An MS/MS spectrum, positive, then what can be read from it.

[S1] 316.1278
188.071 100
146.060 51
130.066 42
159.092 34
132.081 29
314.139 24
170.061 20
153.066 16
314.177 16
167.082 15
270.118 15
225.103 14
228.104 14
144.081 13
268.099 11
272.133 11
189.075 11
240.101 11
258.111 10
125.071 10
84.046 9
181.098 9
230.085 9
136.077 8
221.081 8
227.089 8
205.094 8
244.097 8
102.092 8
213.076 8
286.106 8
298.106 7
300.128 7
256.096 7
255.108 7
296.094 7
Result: Small ions: 167.082 C8H11N2O2+, 159.092 C10H11N2+, 144.081 C10H10N+, 132.081 C9H10N+, 130.066 C9H8N+, 125.071 C6H9N2O+, 102.092 C5H12NO+. Often a marker: 159.092 (tryptophan immonium), 130.066 (indole methylene); isomers are possible. RT = 3.5 min

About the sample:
Source given for the study: food fermentation metagenome
Acquired on: maXis
Preparation in this study: Standard ethanol extraction; C18 reversed-phase UHPLC; Bruker maXis Impact QTOF, positive mode data-dependent MS/MS.
Extract: ethanol
Material: Coffee, iced, unsweetened, Starbucks
Method: C18 UHPLC, positive mode, maXis Impact
Beverage type: coffee
Project: GFOP - Food - Beverage - plate28 beverage
Repository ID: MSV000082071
